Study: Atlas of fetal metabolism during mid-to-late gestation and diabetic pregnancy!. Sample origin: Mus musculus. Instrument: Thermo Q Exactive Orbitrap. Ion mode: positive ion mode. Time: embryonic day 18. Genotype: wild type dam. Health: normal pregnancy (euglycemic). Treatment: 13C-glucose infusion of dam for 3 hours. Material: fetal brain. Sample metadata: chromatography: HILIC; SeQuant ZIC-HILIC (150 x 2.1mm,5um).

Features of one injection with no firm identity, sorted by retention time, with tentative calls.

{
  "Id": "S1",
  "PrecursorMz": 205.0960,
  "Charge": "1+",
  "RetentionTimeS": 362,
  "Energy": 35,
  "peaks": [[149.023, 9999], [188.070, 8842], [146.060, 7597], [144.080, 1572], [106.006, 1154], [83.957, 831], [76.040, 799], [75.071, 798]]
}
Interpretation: [M+H]+ of C11H12N2O2; best candidate, uncertain: Tryptophan, NC(Cc1c[nH]c2ccccc12)C(=O)O. (p = 0.59).
Peaks:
- 76.040 C2H6NO2+
- 144.080 C10H10N+ loss of CH3NO2
- 146.060 C9H8NO+ loss of C2H5NO
- 188.070 C11H10NO2+ loss of NH3
Ranked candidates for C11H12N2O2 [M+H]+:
- 59% Tryptophan, NC(Cc1c[nH]c2ccccc12)C(=O)O
- 3% 2-(1H-indol-3-ylmethylamino)acetic acid, O=C(O)CNCc1c[nH]c2ccccc12
- 38% none of these

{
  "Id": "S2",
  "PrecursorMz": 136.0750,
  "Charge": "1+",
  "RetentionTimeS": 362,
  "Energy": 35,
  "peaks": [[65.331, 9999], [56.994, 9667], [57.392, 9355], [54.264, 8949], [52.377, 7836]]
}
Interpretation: Ion formula probably C8H10NO+. A better scan would help confirm this. Much of the strong signal is not assigned to this ion.

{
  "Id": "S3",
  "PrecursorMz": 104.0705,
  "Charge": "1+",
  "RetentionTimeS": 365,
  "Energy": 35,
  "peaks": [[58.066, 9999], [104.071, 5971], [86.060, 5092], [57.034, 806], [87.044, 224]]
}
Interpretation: [M+H]+ of C4H9NO2, probably 3-aminoisobutanoic acid, CC(CN)C(=O)O. (p = 0.70).
Peaks:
- 57.034 C3H5O+ loss of CH5NO
- 58.066 C3H8N+ loss of CH2O2
- 86.060 C4H8NO+ loss of H2O
- 104.071 C4H10NO2+ precursor
Ranked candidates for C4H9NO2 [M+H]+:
- 70% 3-aminoisobutanoic acid, CC(CN)C(=O)O
- 30% none of these

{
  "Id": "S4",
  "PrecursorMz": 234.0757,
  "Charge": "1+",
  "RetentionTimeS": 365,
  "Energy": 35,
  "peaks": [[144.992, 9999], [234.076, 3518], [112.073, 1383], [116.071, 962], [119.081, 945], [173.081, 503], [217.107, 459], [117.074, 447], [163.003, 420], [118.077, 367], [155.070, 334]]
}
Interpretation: C7H17NNaO4S+; most likely C7H17NO4S as [M+Na]+. No structure assigned. (p = 0.77).
Peaks:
- 112.073 C4H11NNaO+
- 116.071 C5H10NO2+
- 144.992 C3H6NaO3S+ loss of C4H11NO
- 163.003 C3H8NaO4S+ loss of C4H9N
- 234.076 C7H17NNaO4S+ precursor
Ranked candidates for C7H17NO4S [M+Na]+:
- 37% C[N+](C)(CCO)CCCS(=O)(=O)[O-]
- 3% CCN(CCO)CCCS(=O)(=O)O (in silico)
- 60% none of these

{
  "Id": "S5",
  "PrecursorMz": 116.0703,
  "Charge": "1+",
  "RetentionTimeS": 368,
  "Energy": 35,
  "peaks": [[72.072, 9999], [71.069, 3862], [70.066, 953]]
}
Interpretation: Ion formula probably C5H10NO2+. Much of the strong signal is not assigned to this ion.

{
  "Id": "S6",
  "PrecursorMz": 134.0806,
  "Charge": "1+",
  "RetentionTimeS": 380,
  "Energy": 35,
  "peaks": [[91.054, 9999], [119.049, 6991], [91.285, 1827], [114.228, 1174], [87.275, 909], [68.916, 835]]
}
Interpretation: Composition C5H12NO3+; not identified further. A better scan would help confirm this. Much of the strong signal is not assigned to this ion.

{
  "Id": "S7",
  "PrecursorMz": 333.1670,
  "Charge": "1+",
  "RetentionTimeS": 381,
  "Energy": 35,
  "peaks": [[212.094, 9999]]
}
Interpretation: Formula candidates: C13H26N4O4P+ (score 0.30, explains 85%).

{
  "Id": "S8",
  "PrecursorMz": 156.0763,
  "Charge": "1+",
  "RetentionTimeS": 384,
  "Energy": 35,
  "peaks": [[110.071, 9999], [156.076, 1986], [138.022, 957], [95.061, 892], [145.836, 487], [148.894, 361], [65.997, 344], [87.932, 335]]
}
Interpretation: C6H10N3O2+; most likely C6H9N3O2 as [M+H]+. No structure assigned. (p = 0.70).
Peaks:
- 95.061 C5H7N2+ loss of CH3NO2
- 110.071 C5H8N3+ loss of CH2O2
- 156.076 C6H10N3O2+ precursor
Ranked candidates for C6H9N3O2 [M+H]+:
- 48% histidine, NC(Cc1c[nH]cn1)C(=O)O
- 4% Cc1ncc(N)n1CC(=O)O (in silico)
- 3% 2-amino-1,3-diazabicyclo[3.2.0]hept-2-ene-7-carboxylic acid, NC1=NCC2CC(C(=O)O)N12
- 45% none of these

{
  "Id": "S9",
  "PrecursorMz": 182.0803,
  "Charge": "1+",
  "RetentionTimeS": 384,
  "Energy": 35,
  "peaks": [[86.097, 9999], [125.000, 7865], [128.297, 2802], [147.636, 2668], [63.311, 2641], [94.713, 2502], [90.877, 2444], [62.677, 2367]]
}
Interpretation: Composition C9H12NO3+; not identified further. Much of the strong signal is not assigned to this ion.

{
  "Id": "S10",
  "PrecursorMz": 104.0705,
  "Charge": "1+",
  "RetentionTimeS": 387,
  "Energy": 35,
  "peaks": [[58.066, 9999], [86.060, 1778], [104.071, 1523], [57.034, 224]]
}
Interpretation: [M+H]+ of C4H9NO2, probably 3-aminoisobutanoic acid, CC(CN)C(=O)O. (p = 0.70).
Peaks:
- 58.066 C3H8N+ loss of CH2O2
- 86.060 C4H8NO+ loss of H2O
- 104.071 C4H10NO2+ precursor
Ranked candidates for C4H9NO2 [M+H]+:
- 70% 3-aminoisobutanoic acid, CC(CN)C(=O)O
- 30% none of these

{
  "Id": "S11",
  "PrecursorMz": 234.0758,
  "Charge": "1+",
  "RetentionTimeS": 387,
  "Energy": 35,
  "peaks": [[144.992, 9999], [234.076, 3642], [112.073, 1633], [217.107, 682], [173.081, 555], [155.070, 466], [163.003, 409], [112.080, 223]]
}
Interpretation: [M+Na]+ of C7H17NO4S; best candidate, uncertain: C[N+](C)(CCO)CCCS(=O)(=O)[O-]. (p = 0.58).
Peaks:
- 112.073 C4H11NNaO+
- 144.992 C3H6NaO3S+ loss of C4H11NO
- 163.003 C3H8NaO4S+ loss of C4H9N
- 234.076 C7H17NNaO4S+ precursor
Ranked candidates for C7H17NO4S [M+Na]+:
- 58% C[N+](C)(CCO)CCCS(=O)(=O)[O-]
- 42% none of these

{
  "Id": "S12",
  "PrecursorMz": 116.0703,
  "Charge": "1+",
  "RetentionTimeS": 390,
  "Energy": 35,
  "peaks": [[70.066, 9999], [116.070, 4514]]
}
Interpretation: [M+H]+ of C5H9NO2, probably Proline, O=C(O)C1CCCN1. A better scan would help confirm this. (p = 0.84).
Peaks:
- 70.066 C4H8N+ pyrrolinium (proline/pyrrolidine immonium)
- 116.070 C5H10NO2+ precursor
Ranked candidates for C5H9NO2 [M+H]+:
- 84% Proline, O=C(O)C1CCCN1
- 16% none of these

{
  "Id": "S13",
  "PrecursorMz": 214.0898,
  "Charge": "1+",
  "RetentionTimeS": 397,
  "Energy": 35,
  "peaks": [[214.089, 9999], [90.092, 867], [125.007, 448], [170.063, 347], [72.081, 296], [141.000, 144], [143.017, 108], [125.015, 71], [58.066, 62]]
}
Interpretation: Composition C7H18NO4S+; not identified further. Likely class: Organic sulfonic acids and derivatives. The selected precursor is its M+2 isotope peak. (p = 0.93)

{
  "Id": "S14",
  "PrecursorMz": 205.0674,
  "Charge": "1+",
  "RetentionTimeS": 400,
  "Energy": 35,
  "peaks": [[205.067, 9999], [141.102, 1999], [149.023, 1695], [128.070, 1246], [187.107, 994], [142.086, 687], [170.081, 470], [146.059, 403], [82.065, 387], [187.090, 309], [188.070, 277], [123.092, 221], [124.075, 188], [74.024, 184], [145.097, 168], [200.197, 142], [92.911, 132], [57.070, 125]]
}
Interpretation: Ion formula probably C6H14NaO6+.

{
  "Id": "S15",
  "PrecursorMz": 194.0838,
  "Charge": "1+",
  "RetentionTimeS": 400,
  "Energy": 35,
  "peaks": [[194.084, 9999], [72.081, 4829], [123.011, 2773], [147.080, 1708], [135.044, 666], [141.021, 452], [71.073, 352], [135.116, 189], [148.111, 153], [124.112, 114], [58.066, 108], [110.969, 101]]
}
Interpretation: Ion formula probably C7H16NO3S+. (p = 0.77).
Peaks:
- 72.081 C4H10N+
- 123.011 C3H7O3S+ loss of C4H9N
- 194.084 C7H16NO3S+ precursor
